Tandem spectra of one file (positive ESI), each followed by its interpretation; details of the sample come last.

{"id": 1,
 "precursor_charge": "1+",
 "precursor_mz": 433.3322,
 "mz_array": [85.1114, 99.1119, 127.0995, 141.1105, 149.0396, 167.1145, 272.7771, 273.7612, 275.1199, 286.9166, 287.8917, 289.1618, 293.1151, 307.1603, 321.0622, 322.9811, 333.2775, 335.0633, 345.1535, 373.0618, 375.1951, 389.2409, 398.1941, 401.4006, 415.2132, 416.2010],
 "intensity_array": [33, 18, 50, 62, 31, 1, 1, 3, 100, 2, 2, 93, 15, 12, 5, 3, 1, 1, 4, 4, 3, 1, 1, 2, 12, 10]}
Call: Ion formula probably C27H45O4+. This scan alone may not settle the call. Much of the strong signal is not assigned to this ion. It comes off at 899 s.

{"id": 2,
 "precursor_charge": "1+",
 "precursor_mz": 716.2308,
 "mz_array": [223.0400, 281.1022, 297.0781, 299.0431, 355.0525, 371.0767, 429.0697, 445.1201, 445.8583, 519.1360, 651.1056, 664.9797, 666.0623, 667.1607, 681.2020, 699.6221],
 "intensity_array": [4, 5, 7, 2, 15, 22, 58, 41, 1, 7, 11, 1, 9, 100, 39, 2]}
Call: Likely siloxane background ion. This scan alone may not settle the call. It comes off at 900 s.

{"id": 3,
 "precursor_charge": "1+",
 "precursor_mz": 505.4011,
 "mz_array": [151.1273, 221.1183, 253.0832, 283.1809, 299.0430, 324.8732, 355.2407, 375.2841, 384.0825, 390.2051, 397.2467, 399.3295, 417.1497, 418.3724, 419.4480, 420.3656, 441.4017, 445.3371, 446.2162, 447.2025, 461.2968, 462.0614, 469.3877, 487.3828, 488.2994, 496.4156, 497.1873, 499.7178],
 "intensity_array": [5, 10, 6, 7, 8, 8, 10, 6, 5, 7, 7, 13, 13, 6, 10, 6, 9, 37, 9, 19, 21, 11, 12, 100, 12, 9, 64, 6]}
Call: Ion formula probably C30H53N2O4+. This scan alone may not settle the call. Much of the strong signal is not assigned to this ion. It comes off at 913 s.

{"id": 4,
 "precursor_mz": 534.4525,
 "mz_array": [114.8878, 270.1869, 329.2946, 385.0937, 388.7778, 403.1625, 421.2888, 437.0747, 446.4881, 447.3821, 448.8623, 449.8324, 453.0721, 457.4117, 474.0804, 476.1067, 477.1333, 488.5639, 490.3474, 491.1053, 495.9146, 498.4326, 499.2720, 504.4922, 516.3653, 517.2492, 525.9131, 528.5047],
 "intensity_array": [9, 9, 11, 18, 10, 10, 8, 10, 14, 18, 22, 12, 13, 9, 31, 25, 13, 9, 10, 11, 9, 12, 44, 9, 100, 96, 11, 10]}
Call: Ion formula probably C33H60NO4+. This scan alone may not settle the call. Much of the strong signal is not assigned to this ion. It comes off at 920 s.

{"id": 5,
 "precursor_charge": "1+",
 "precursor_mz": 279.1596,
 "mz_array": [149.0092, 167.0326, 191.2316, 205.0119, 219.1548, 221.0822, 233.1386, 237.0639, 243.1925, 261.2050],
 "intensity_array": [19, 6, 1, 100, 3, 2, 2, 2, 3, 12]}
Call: Ion formula C16H23O4+; adduct and structure open. This scan alone may not settle the call. Much of the strong signal is not assigned to this ion. It comes off at 922 s.

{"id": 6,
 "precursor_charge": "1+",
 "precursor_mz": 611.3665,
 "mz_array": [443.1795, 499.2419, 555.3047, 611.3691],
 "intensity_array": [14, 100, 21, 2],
 "annotation": ["C28H28O3P+", "C32H36O3P+", "C36H44O3P+", "precursor"]}
Call: Ion formula probably C40H52O3P+. It comes off at 935 s.
Candidates for C40H51O3P [M+H]+, with the chance of each: CC(C)(C)c1ccc(OP(Oc2ccc(-c3ccccc3)cc2)Oc2ccc(C(C)(C)C)cc2C(C)(C)C)c(C(C)(C)C)c1 (in silico) 0.10; other 0.90

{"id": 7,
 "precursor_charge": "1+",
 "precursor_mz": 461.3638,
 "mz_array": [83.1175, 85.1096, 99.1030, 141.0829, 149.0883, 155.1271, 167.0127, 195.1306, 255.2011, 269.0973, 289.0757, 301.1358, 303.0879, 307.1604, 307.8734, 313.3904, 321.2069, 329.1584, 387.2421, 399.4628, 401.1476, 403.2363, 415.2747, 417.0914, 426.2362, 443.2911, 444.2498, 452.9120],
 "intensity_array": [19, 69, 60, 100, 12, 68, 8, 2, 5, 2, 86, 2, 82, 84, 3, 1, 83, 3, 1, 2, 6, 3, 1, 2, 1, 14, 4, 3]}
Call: Ion formula probably C29H49O4+. This scan alone may not settle the call. Much of the strong signal is not assigned to this ion. It comes off at 940 s.

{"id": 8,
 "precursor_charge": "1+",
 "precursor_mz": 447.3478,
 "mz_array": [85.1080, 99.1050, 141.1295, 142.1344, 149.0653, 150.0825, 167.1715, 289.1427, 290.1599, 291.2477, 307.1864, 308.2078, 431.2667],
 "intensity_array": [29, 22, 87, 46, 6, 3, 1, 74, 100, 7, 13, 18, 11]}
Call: Ion formula probably C28H47O4+. This scan alone may not settle the call. Much of the strong signal is not assigned to this ion. It comes off at 945 s.

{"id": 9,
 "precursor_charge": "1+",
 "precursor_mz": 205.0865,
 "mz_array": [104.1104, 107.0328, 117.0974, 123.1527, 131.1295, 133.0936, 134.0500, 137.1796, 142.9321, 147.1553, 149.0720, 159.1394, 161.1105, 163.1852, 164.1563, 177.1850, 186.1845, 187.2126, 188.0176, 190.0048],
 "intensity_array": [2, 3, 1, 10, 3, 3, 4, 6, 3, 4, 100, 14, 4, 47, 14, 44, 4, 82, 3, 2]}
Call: Ion formula probably C12H13O3+. This scan alone may not settle the call. Much of the strong signal is not assigned to this ion. It comes off at 964 s.

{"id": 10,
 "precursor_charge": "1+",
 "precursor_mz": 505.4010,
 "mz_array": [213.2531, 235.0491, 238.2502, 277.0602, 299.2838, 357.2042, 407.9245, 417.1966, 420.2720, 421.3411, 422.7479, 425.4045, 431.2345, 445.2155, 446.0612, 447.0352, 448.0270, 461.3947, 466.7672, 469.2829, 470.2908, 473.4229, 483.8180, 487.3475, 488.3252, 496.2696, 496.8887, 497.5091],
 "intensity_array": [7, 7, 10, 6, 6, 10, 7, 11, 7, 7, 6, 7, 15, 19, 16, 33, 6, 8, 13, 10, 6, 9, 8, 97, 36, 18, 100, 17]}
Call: Ion formula probably C30H53N2O4+. This scan alone may not settle the call. It comes off at 966 s.

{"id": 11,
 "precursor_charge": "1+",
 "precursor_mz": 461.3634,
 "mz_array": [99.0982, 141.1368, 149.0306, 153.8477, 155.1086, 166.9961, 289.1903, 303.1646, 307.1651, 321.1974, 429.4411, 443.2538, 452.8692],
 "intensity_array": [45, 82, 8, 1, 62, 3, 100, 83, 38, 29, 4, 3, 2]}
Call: Ion formula C29H49O4+; adduct and structure open. This scan alone may not settle the call. Much of the strong signal is not assigned to this ion. It comes off at 969 s.

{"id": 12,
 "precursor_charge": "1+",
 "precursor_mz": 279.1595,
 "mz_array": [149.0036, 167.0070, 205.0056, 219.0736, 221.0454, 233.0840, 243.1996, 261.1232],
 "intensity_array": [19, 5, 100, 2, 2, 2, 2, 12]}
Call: Ion formula C16H23O4+; adduct and structure open. This scan alone may not settle the call. Much of the strong signal is not assigned to this ion. It comes off at 970 s.

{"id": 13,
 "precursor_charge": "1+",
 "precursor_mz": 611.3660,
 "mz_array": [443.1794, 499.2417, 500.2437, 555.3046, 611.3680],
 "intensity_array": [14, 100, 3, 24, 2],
 "annotation": ["C28H28O3P+", "C32H36O3P+", "", "C36H44O3P+", "precursor"]}
Call: Ion formula probably C40H52O3P+. Likely class: Benzene and substituted derivatives. It comes off at 972 s.
Candidates for C40H51O3P [M+H]+, with the chance of each: CC(C)(C)c1ccc(OP(Oc2ccc(-c3ccccc3)cc2)Oc2ccc(C(C)(C)C)cc2C(C)(C)C)c(C(C)(C)C)c1 (in silico) 0.10; other 0.90

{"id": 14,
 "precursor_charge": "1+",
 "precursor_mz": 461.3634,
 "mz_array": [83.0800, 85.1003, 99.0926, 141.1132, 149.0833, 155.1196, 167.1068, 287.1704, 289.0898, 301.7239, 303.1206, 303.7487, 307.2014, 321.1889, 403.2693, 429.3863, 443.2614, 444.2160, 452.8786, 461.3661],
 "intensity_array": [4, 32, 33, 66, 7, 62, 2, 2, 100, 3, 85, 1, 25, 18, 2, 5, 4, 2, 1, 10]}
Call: Ion formula probably C29H49O4+. This scan alone may not settle the call. Much of the strong signal is not assigned to this ion. It comes off at 1007 s.

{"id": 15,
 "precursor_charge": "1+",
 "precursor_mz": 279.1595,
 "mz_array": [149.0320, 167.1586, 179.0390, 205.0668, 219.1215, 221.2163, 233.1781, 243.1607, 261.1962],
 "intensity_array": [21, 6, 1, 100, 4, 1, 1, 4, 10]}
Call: Ion formula probably C16H23O4+. Much of the strong signal is not assigned to this ion. It comes off at 1018 s.

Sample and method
MS platform: LTQ Velos ETD
Preparation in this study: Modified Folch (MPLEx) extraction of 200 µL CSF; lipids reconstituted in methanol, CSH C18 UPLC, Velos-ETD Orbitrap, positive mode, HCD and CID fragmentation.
Method: lipidomics LC-MS/MS positive mode
Run type: pooled QC
Data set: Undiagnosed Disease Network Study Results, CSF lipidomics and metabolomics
